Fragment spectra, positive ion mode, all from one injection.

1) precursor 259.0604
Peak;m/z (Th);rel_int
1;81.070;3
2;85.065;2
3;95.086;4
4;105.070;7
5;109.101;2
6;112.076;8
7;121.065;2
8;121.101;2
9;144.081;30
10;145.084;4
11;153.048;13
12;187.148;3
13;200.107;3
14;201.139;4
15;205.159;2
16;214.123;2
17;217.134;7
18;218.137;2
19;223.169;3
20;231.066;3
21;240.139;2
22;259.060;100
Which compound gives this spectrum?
Best ion formula, uncertain: C14H11O5+. A better scan would help confirm this. Observed at 233 s.

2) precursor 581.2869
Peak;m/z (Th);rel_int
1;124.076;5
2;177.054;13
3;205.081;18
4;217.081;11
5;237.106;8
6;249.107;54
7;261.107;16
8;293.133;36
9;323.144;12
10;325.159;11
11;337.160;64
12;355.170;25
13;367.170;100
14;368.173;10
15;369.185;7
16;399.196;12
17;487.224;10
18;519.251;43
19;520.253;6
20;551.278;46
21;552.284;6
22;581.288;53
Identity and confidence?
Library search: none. Formula: undetermined. Neutral losses: CH2O to 551.278. By mass alone: 124.076 C7H10NO+. Observed at 236 s.

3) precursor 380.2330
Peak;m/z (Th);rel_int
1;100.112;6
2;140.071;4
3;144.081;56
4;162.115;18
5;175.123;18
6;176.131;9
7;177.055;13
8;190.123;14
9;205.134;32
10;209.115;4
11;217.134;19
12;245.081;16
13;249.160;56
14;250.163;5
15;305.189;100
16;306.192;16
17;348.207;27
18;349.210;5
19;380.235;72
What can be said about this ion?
Best ion formula, uncertain: C23H30N3O2+. (p = 0.61). Observed at 242 s.
Fragment ions: 380.235 = C23H30N3O2+ (precursor); 348.207 = C22H26N3O+ (loss of CH4O); 305.189 = C20H23N3+•; 249.160 = C14H21N2O2+; 217.134 = C13H17N2O+; 205.134 = C12H17N2O+; 190.123 = C12H16NO+; 175.123 = C11H15N2+; 162.115 = C10H14N2+•; 144.081 = C10H10N+; 140.071 = C7H10NO2+; 100.112 = C6H14N+

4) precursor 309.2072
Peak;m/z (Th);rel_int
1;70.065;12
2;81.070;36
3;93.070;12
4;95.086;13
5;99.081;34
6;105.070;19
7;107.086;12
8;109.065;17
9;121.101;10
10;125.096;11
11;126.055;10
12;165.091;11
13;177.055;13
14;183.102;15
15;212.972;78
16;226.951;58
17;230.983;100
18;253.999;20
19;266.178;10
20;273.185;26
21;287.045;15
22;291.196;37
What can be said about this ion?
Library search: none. Formula: undetermined. Neutral losses: H2O to 291.196, 2 H2O to 273.185. By mass alone: 125.096 C8H13O+, 121.101 C9H13+, 109.065 C7H9O+, 107.086 C8H11+, 105.070 C8H9+, 99.081 C6H11O+, 95.086 C7H11+, 93.070 C7H9+, 81.070 C6H9+, 70.065 C4H8N+. Observed at 237 s.

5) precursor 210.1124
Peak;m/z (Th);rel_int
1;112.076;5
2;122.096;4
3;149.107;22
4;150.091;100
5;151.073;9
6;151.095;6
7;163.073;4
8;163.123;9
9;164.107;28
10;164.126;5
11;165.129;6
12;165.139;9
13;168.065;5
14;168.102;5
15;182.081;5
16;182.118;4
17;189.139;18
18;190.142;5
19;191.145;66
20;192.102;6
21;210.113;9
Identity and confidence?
Likely formula C11H15NO3 ([M+H]+, ion C11H16NO3+). (p = 0.82). Observed at 229 s.
Fragment ions: 210.113 = C11H16NO3+ (precursor); 192.102 = C11H14NO2+ (loss of H2O); 182.118 = C10H16NO2+ (loss of CO); 182.081 = C9H12NO3+ (loss of C2H4); 168.102 = C9H14NO2+ (loss of C2H2O); 168.065 = C8H10NO3+ (loss of C3H6); 164.107 = C10H14NO+ (loss of CH2O2); 150.091 = C9H12NO+ (loss of C2H4O2); 122.096 = C8H12N+ (loss of C3H4O3); 112.076 = C6H10NO+ (loss of C5H6O2)

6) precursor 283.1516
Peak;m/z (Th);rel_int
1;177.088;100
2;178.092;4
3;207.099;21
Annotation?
Best ion formula, uncertain: C11H19N6O3+. Possibly formed in the source. (p = 0.73). Observed at 230 s.
Fragment ions: 207.099 = C8H11N6O+ (loss of C3H8O2); 177.088 = C7H9N6+

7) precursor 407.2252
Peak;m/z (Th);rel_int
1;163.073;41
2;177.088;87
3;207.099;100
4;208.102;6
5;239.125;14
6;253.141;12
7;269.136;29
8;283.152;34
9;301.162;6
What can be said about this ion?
Likely formula C15H30N6O7 ([M+H]+, ion C15H31N6O7+). (p = 0.75). Observed at 241 s.
Structure candidates for C15H30N6O7 [M+H]+, most likely first: 0.49 COCOCN(COC)c1nc(N(CO)COC)nc(N(COC)COC)n1; 0.51 none of these
Fragment ions: 301.162 = C11H21N6O4+; 207.099 = C8H11N6O+; 177.088 = C7H9N6+; 163.073 = C6H7N6+

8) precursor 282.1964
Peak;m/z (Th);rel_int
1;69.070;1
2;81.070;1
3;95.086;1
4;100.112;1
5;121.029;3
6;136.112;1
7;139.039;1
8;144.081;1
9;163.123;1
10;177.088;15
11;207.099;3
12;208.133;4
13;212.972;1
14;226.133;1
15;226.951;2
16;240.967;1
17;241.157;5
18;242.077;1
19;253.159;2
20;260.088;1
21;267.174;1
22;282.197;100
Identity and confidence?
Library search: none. Formula: undetermined. By mass alone: 163.123 C10H15N2+, 144.081 C10H10N+, 136.112 C9H14N+, 100.112 C6H14N+, 69.070 C5H9+. Observed at 243 s.

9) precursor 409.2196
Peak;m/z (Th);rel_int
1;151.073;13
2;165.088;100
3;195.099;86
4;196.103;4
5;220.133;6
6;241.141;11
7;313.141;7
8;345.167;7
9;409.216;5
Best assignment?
Best ion formula, uncertain: C20H34NaO7+. A better scan would help confirm this. (p = 0.81). Observed at 238 s.
Fragment ions: 409.216 = C20H34NaO7+ (precursor); 241.141 = C11H22NaO4+; 195.099 = C9H16NaO3+; 165.088 = C8H14NaO2+; 151.073 = C7H12NaO2+

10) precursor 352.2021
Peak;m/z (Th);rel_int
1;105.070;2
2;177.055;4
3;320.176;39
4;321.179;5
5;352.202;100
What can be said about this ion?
Best ion formula, uncertain: C21H26N3O2+. (p = 0.58). Observed at 231 s.
Fragment ions: 352.202 = C21H26N3O2+ (precursor); 320.176 = C20H22N3O+ (loss of CH4O); 105.070 = C8H9+

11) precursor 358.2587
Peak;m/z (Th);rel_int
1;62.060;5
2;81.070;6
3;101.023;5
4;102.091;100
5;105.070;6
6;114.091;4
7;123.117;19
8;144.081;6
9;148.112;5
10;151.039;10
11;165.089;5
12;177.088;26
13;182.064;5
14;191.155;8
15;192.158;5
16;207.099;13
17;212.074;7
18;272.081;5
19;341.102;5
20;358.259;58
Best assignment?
Best ion formula, uncertain: C19H36NO5+. (p = 0.61). Observed at 233 s.
Structure candidates for C19H35NO5 [M+H]+, most likely first: 0.12 CCCCOC(=O)CCC(=O)OC1CC(C)(C)N(CCO)C(C)(C)C1 (in silico); 0.88 none of these
Fragment ions: 358.259 = C19H36NO5+ (precursor); 151.039 = C8H7O3+; 148.112 = C10H14N+; 144.081 = C10H10N+; 123.117 = C9H15+; 114.091 = C6H12NO+; 105.070 = C8H9+; 102.091 = C5H12NO+; 101.023 = C4H5O3+; 81.070 = C6H9+; 62.060 = C2H8NO+

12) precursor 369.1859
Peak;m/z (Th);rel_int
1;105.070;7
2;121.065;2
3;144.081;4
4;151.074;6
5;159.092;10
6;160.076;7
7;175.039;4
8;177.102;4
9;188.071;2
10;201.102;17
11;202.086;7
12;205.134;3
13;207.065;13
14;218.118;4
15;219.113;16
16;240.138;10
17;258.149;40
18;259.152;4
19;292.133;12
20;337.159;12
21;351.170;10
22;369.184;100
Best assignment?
Ion formula C13H26N6NaO5+; adduct and structure open. This ion alone may not settle the call. (p = 0.95). Observed at 226 s.
Fragment ions: 369.184 = C13H26N6NaO5+ (precursor); 337.159 = C12H22N6NaO4+ (loss of CH4O); 177.102 = C10H13N2O+; 160.076 = C10H10NO+; 159.092 = C10H11N2+; 151.074 = C7H9N3O+•; 144.081 = C10H10N+; 121.065 = C8H9O+; 105.070 = C8H9+

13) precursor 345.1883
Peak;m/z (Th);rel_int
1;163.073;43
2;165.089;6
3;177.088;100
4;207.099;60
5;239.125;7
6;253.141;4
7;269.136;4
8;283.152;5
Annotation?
Best ion formula, uncertain: C13H25N6O5+. This ion alone may not settle the call. (p = 0.69). Observed at 241 s.
Fragment ions: 283.152 = C11H19N6O3+ (loss of C2H6O2); 269.136 = C10H17N6O3+ (loss of C3H8O2); 253.141 = C10H17N6O2+ (loss of C3H8O3); 239.125 = C9H15N6O2+; 177.088 = C7H9N6+; 165.089 = C6H9N6+; 163.073 = C6H7N6+

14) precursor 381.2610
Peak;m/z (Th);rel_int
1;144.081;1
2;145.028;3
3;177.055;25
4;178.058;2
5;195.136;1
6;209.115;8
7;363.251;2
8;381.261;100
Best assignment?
Best ion formula, uncertain: C20H38NaO5+. A better scan would help confirm this. Observed at 227 s.

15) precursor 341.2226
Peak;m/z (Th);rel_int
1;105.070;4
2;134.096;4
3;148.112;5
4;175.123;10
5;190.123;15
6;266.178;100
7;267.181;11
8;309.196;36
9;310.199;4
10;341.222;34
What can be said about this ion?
Likely formula C21H28N2O2 ([M+H]+, ion C21H29N2O2+). (p = 0.84). Observed at 235 s.
Fragment ions: 341.222 = C21H29N2O2+ (precursor); 309.196 = C20H25N2O+ (loss of CH4O); 266.178 = C18H22N2+•; 190.123 = C12H16NO+; 175.123 = C11H15N2+; 148.112 = C10H14N+; 134.096 = C9H12N+; 105.070 = C8H9+

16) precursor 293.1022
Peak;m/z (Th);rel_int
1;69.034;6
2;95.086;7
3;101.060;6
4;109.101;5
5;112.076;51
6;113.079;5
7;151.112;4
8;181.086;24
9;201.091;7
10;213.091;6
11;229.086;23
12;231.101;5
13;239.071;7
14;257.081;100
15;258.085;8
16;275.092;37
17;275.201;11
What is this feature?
[M+H]+ of C15H16O6, probably Altenuene, COc1cc(O)c2c(c1)C1=CC(O)C(O)CC1(C)OC2=O. (p = 0.86). Observed at 242 s.
Structure candidates for C15H16O6 [M+H]+, most likely first: 0.86 Altenuene, COc1cc(O)c2c(c1)C1=CC(O)C(O)CC1(C)OC2=O; 0.14 none of these
Fragment ions: 275.092 = C15H15O5+ (loss of H2O); 257.081 = C15H13O4+ (loss of 2 H2O); 239.071 = C15H11O3+ (loss of 3 H2O); 231.101 = C14H15O3+ (loss of CH2O3); 229.086 = C14H13O3+ (loss of CH2O2 + H2O); 213.091 = C14H13O2+ (loss of CH4O4); 201.091 = C13H13O2+ (loss of C2H4O4); 181.086 = C10H13O3+; 109.101 = C8H13+; 101.060 = C5H9O2+; 95.086 = C7H11+; 69.034 = C4H5O+

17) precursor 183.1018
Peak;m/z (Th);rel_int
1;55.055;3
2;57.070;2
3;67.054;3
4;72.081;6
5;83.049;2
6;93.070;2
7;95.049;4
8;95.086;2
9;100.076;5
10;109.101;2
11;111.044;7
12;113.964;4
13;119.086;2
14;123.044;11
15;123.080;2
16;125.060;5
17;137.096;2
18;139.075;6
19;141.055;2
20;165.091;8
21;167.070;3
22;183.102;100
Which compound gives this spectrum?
Likely formula C10H14O3 ([M+H]+, ion C10H15O3+). (p = 0.86). Observed at 227 s.
Fragment ions: 183.102 = C10H15O3+ (precursor); 167.070 = C9H11O3+ (loss of CH4); 165.091 = C10H13O2+ (loss of H2O); 141.055 = C7H9O3+ (loss of C3H6); 139.075 = C8H11O2+ (loss of C2H4O); 137.096 = C9H13O+ (loss of CH2O2); 125.060 = C7H9O2+ (loss of C3H6O); 123.080 = C8H11O+ (loss of C2H4O2); 123.044 = C7H7O2+ (loss of C3H8O); 119.086 = C9H11+ (loss of CH2O2 + H2O); 111.044 = C6H7O2+ (loss of C4H8O); 109.101 = C8H13+ (loss of C2H2O3); 95.086 = C7H11+ (loss of C3H4O3); 95.049 = C6H7O+ (loss of C4H8O2); 93.070 = C7H9+ (loss of C3H6O3); 83.049 = C5H7O+; 67.054 = C5H7+; 57.070 = C4H9+; 55.055 = C4H7+

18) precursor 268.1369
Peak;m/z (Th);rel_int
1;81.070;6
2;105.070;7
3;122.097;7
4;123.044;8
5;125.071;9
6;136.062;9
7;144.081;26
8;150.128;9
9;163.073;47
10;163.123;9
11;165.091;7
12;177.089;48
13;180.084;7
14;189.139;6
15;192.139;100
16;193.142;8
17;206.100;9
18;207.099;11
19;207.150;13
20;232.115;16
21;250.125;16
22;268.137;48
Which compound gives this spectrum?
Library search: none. Formula: undetermined. Neutral losses: 2 H2O to 232.115. By mass alone: 150.128 C10H16N+, 125.071 C6H9N2O+, 123.044 C7H7O2+, 122.097 C8H12N+, 105.070 C8H9+, 81.070 C6H9+. Observed at 236 s.

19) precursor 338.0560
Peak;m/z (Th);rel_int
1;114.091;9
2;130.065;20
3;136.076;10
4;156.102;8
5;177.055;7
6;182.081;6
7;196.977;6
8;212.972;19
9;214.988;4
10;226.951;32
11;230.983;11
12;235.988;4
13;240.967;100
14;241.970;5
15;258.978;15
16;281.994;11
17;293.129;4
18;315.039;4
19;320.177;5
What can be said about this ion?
Likely inorganic or metal-containing ion. (p = 0.80). Observed at 229 s.

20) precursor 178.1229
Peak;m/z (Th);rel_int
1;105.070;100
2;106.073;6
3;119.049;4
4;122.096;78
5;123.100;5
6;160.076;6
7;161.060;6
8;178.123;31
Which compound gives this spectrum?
[M+H]+ of C11H15NO, probably N-Phenethylpropionamide, CCC(=O)NCCc1ccccc1. (p = 0.75). Observed at 230 s.
Structure candidates for C11H15NO [M+H]+, most likely first: 0.75 N-Phenethylpropionamide, CCC(=O)NCCc1ccccc1; 0.25 none of these
Fragment ions: 178.123 = C11H16NO+ (precursor); 122.096 = C8H12N+ (loss of C3H4O); 119.049 = C8H7O+ (loss of C3H9N); 105.070 = C8H9+ (loss of C3H7NO)

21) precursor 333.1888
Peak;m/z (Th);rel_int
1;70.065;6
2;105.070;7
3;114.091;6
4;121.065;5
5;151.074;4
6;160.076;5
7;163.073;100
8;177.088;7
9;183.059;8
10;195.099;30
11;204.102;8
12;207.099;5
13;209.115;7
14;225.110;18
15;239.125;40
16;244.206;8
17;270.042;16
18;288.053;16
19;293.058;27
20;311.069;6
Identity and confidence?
Likely formula C12H24N6O5 ([M+H]+, ion C12H25N6O5+). (p = 0.89). Observed at 226 s.
Structure candidates for C12H24N6O5 [M+H]+, most likely first: 0.47 COCN(COC)c1nc(NCO)nc(N(COC)COC)n1; 0.30 COCNc1nc(N(CO)COC)nc(N(COC)COC)n1; 0.23 none of these
Fragment ions: 239.125 = C9H15N6O2+ (loss of C3H10O3); 207.099 = C7H15N2O5+; 177.088 = C7H9N6+; 163.073 = C6H7N6+; 121.065 = C8H9O+; 114.091 = C6H12NO+; 105.070 = C8H9+; 70.065 = C4H8N+

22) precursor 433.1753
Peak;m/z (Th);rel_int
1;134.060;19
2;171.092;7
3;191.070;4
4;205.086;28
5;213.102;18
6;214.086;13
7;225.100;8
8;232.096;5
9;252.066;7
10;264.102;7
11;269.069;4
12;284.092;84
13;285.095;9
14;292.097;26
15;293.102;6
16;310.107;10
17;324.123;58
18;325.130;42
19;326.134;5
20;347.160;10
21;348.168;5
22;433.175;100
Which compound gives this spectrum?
Best ion formula, uncertain: C25H25N2O5+. (p = 0.59). Observed at 231 s.
Fragment ions: 433.175 = C25H25N2O5+ (precursor); 325.130 = C19H19NO4+•; 324.123 = C19H18NO4+; 310.107 = C18H16NO4+; 292.097 = C18H14NO3+; 284.092 = C16H14NO4+; 264.102 = C17H14NO2+; 252.066 = C15H10NO3+; 232.096 = C13H14NO3+; 214.086 = C13H12NO2+; 213.102 = C13H13N2O+; 205.086 = C12H13O3+; 191.070 = C11H11O3+; 171.092 = C11H11N2+; 134.060 = C8H8NO+

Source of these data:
Organism or sample type: Alternaria
Mass spectrometer: Q Exactive
Preparation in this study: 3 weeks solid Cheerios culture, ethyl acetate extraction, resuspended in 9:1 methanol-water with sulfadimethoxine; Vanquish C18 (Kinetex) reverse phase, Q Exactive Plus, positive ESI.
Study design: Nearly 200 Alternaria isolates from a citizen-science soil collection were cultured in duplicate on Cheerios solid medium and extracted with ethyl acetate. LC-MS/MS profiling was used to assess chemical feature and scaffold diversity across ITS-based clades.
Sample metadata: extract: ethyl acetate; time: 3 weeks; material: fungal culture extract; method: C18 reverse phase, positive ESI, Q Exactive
Data set: Chemical and Genetic Fungal Diversity
Keywords: LCMS, ALTERNARIA
MassIVE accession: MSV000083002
